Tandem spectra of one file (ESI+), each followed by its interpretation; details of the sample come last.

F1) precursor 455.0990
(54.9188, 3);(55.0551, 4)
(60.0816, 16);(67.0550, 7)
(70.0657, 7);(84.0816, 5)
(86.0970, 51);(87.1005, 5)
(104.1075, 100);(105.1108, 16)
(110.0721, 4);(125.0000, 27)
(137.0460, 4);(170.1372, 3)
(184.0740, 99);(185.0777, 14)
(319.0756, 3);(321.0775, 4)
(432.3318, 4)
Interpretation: Small ions: 104.1075 C5H14NO+, 86.0970 C5H12N+, 84.0816 C5H10N+, 70.0657 C4H8N+, 67.0550 C5H7+, 60.0816 C3H10N+. Commonly read as 104.1075 (choline), though other structures fit. tR 3.8 min.

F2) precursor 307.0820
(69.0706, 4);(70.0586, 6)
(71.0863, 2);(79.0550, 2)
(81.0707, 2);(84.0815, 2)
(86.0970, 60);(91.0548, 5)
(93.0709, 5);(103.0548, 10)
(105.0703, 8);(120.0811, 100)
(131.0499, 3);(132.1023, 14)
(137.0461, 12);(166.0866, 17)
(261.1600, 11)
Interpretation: Small ions: 120.0811 C8H10N+, 105.0703 C8H9+, 103.0548 C8H7+, 93.0709 C7H9+, 91.0548 C7H7+, 86.0970 C5H12N+. Commonly read as 120.0811 (phenylalanine immonium), 86.0970 (leucine or isoleucine immonium), though other structures fit. tR 3.9 min.

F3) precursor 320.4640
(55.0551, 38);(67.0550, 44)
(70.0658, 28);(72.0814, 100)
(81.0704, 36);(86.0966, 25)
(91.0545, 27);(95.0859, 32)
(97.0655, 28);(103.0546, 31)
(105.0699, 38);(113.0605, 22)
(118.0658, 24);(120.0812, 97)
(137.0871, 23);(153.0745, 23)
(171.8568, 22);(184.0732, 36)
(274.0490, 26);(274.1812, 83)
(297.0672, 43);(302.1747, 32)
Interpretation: Small ions: 120.0812 C8H10N+, 118.0658 C8H8N+, 105.0699 C8H9+, 103.0546 C8H7+, 95.0859 C7H11+, 91.0545 C7H7+, 86.0966 C5H12N+, 81.0704 C6H9+, 72.0814 C4H10N+, 70.0658 C4H8N+, 67.0550 C5H7+, 55.0551 C4H7+. Commonly read as 120.0812 (phenylalanine immonium), 91.0545 (benzyl or tropylium), 70.0658 (proline immonium), though other structures fit. tR 3.9 min.

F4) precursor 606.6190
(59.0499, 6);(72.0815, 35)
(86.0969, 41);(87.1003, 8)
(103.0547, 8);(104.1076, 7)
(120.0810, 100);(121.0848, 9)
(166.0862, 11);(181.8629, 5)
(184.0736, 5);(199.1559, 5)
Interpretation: Formula candidates: C40H80NO2+, score 0.89. Under C40H80NO2+: assigned ions: 120.0810 C8H10N+, 104.1076 C5H14NO+, 103.0547 C8H7+, 86.0969 C5H12N+, 72.0815 C4H10N+, 59.0499 C3H7O+. tR 3.9 min.

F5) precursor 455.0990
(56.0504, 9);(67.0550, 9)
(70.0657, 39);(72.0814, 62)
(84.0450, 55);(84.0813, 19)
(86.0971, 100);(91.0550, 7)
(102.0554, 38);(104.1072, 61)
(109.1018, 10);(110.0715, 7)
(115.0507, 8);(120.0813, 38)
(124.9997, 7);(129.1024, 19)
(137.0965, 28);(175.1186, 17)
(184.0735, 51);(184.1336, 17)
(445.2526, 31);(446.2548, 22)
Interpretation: Small ions: 120.0813 C8H10N+, 109.1018 C8H13+, 104.1072 C5H14NO+, 102.0554 C4H8NO2+, 91.0550 C7H7+, 86.0971 C5H12N+, 84.0813 C5H10N+, 84.0450 C4H6NO+, 72.0814 C4H10N+, 70.0657 C4H8N+, 67.0550 C5H7+, 56.0504 C3H6N+. Commonly read as 120.0813 (phenylalanine immonium), 104.1072 (choline), 84.0813 (lysine or pipecolate immonium), though other structures fit. tR 3.9 min.

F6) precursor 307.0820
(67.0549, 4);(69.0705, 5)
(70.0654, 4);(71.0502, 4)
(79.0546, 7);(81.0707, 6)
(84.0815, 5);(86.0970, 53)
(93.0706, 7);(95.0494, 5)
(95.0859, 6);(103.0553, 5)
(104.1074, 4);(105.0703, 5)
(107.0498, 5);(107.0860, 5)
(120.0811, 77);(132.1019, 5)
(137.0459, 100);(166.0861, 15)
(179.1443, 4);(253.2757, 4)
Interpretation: Small ions: 120.0811 C8H10N+, 107.0860 C8H11+, 105.0703 C8H9+, 95.0859 C7H11+, 93.0706 C7H9+, 86.0970 C5H12N+, 84.0815 C5H10N+, 81.0707 C6H9+, 79.0546 C6H7+, 69.0705 C5H9+. Commonly read as 120.0811 (phenylalanine immonium), 86.0970 (leucine or isoleucine immonium), though other structures fit. tR 3.9 min.

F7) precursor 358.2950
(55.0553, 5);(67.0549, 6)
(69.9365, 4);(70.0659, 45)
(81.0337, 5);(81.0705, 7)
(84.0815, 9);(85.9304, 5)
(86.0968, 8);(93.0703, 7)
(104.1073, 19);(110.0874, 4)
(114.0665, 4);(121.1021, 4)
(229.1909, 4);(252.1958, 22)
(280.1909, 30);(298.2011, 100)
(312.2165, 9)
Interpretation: Best ion formula, uncertain: C20H40NO4+. This scan alone may not settle the call. Some main peaks are unassigned, so the spectrum may be mixed. tR 3.9 min.

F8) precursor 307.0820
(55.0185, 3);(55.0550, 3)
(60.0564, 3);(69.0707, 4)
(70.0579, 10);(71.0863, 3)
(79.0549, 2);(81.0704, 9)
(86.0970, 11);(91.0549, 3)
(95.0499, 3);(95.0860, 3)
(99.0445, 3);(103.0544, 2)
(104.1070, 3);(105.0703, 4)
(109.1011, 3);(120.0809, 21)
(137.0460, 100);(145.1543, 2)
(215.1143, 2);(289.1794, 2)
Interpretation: Best ion formula, uncertain: C16H11N4O3+. The call may need more than this one scan. tR 3.9 min.
Fragment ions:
- 137.0460 C5H5N4O+

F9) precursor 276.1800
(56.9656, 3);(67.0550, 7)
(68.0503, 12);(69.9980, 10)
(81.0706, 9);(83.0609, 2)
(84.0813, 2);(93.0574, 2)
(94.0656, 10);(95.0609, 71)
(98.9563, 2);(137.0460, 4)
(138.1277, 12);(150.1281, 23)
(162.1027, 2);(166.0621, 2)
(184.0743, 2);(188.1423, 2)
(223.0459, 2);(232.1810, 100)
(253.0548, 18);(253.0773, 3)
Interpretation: Small ions: 150.1281 C10H16N+, 95.0609 C5H7N2+, 94.0656 C6H8N+, 81.0706 C6H9+, 68.0503 C4H6N+, 67.0550 C5H7+. tR 3.9 min.

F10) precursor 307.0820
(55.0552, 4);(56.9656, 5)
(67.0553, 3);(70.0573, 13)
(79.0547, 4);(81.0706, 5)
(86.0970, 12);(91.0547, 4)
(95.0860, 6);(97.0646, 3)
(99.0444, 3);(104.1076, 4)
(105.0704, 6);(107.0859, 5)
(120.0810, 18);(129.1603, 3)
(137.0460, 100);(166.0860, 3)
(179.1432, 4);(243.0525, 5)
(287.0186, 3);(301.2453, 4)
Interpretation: Small ions: 120.0810 C8H10N+, 105.0704 C8H9+, 95.0860 C7H11+, 86.0970 C5H12N+, 81.0706 C6H9+. Commonly read as 120.0810 (phenylalanine immonium), though other structures fit. tR 3.9 min.

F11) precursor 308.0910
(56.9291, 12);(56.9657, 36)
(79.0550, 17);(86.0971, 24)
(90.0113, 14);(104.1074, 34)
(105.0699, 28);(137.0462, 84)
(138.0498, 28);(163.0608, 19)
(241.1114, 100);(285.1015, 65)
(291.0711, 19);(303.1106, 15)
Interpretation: Small ions: 105.0699 C8H9+, 104.1074 C5H14NO+, 86.0971 C5H12N+, 79.0550 C6H7+. Commonly read as 104.1074 (choline), 86.0971 (leucine or isoleucine immonium), though other structures fit. tR 3.9 min.

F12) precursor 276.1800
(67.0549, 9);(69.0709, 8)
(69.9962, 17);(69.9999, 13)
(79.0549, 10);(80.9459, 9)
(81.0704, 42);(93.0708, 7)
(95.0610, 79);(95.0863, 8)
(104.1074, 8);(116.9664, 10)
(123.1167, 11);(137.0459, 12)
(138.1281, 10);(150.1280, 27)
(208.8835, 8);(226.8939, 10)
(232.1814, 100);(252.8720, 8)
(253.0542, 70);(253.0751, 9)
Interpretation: Small ions: 150.1280 C10H16N+, 138.1281 C9H16N+, 104.1074 C5H14NO+, 95.0863 C7H11+, 95.0610 C5H7N2+, 93.0708 C7H9+, 81.0704 C6H9+, 79.0549 C6H7+, 69.0709 C5H9+, 67.0549 C5H7+. tR 3.9 min.

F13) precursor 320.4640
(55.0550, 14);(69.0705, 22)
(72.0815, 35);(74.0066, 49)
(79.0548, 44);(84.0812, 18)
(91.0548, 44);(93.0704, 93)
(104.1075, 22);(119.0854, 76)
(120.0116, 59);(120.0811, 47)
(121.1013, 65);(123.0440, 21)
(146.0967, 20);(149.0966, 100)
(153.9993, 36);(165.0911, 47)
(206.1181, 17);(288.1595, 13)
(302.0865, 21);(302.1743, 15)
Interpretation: Small ions: 120.0811 C8H10N+, 104.1075 C5H14NO+, 93.0704 C7H9+, 91.0548 C7H7+, 84.0812 C5H10N+, 79.0548 C6H7+, 72.0815 C4H10N+, 69.0705 C5H9+, 55.0550 C4H7+. Commonly read as 120.0811 (phenylalanine immonium), 104.1075 (choline), 91.0548 (benzyl or tropylium), though other structures fit. tR 3.9 min.

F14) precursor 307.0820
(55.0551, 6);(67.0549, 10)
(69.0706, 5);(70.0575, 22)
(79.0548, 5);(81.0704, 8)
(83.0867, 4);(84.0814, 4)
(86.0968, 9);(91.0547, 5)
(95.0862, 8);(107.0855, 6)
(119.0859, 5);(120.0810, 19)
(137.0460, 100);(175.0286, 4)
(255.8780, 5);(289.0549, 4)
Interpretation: Best ion formula, uncertain: C16H11N4O3+. The call may need more than this one scan. tR 3.9 min.
Fragment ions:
- 137.0460 C5H5N4O+

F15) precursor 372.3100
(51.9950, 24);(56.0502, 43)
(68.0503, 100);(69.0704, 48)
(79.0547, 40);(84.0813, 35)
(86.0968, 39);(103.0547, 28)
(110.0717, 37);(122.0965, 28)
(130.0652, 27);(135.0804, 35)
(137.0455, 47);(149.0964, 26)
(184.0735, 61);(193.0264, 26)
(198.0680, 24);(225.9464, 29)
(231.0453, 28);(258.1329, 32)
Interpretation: Small ions: 103.0547 C8H7+, 86.0968 C5H12N+, 84.0813 C5H10N+, 79.0547 C6H7+, 69.0704 C5H9+, 68.0503 C4H6N+, 56.0502 C3H6N+. Commonly read as 84.0813 (lysine or pipecolate immonium), though other structures fit. tR 3.9 min.

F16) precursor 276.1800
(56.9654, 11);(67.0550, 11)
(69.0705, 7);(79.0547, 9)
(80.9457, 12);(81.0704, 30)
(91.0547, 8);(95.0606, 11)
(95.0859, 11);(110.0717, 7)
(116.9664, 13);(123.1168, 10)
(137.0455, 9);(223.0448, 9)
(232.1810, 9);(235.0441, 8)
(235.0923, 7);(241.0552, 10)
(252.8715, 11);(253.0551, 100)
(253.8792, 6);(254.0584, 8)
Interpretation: Small ions: 95.0859 C7H11+, 95.0606 C5H7N2+, 91.0547 C7H7+, 81.0704 C6H9+, 79.0547 C6H7+, 69.0705 C5H9+, 67.0550 C5H7+. tR 3.9 min.

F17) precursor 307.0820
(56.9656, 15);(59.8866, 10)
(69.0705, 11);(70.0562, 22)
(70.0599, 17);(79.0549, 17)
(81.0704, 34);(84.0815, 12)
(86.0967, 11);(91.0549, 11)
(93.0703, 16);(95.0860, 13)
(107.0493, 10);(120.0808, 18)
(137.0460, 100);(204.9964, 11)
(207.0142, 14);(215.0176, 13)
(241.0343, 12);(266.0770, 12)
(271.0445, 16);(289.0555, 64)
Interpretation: Best ion formula, uncertain: C16H11N4O3+. The call may need more than this one scan. tR 4.0 min.

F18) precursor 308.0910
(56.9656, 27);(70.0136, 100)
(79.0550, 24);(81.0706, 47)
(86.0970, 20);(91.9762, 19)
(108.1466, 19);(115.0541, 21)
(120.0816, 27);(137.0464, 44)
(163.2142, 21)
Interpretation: Small ions: 120.0816 C8H10N+, 86.0970 C5H12N+, 81.0706 C6H9+, 79.0550 C6H7+. Commonly read as 120.0816 (phenylalanine immonium), 86.0970 (leucine or isoleucine immonium), though other structures fit. tR 4.0 min.

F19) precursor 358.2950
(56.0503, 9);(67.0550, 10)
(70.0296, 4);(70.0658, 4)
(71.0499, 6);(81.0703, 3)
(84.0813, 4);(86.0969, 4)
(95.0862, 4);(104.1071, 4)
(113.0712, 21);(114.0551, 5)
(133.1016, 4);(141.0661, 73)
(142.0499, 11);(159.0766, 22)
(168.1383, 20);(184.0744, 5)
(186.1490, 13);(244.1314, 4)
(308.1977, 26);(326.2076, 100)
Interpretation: Best ion formula, uncertain: C20H40NO4+. This scan alone may not settle the call. Some main peaks are unassigned, so the spectrum may be mixed. tR 4.0 min.

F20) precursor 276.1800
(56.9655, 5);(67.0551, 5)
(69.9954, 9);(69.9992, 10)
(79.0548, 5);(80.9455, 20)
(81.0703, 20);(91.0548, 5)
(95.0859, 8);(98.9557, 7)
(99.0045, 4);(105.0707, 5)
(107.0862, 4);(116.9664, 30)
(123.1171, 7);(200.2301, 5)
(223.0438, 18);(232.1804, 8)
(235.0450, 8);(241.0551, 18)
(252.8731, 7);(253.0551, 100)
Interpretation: Small ions: 123.1171 C9H15+, 95.0859 C7H11+, 91.0548 C7H7+, 81.0703 C6H9+, 67.0551 C5H7+. tR 4.0 min.

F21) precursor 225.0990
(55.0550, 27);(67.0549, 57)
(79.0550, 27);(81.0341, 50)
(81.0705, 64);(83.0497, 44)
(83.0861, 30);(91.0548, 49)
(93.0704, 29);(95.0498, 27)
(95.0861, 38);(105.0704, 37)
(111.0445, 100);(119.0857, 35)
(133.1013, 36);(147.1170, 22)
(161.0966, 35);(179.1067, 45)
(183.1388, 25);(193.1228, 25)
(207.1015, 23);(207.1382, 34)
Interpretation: Small ions: 133.1013 C10H13+, 119.0857 C9H11+, 105.0704 C8H9+, 95.0861 C7H11+, 93.0704 C7H9+, 91.0548 C7H7+, 83.0861 C6H11+, 81.0705 C6H9+, 79.0550 C6H7+, 67.0549 C5H7+, 55.0550 C4H7+. Commonly read as 91.0548 (benzyl or tropylium), though other structures fit. Formula candidates: C9H13N4O3+, score 0.09. tR 4.0 min.

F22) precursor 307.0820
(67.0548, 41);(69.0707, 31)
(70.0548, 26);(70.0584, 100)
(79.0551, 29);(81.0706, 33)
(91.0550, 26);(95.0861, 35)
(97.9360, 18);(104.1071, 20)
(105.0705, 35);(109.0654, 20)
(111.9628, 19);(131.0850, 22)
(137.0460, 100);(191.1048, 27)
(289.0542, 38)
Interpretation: Best ion formula, uncertain: C15H15O7+. This scan alone may not settle the call. tR 4.0 min.
Fragment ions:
- 137.0460 C4H9O5+
- 131.0850 C10H11+
- 109.0654 C7H9O+
- 105.0705 C8H9+
- 95.0861 C7H11+
- 91.0550 C7H7+
- 81.0706 C6H9+
- 79.0551 C6H7+
- 69.0707 C5H9+
- 67.0548 C5H7+

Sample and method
Source: Papio
Acquired on: Q Exactive
Preparation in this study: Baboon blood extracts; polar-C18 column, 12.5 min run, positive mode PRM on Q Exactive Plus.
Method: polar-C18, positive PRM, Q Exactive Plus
Material: blood
Dataset: Massive UTEP BB Pos PRM 04192019
Repository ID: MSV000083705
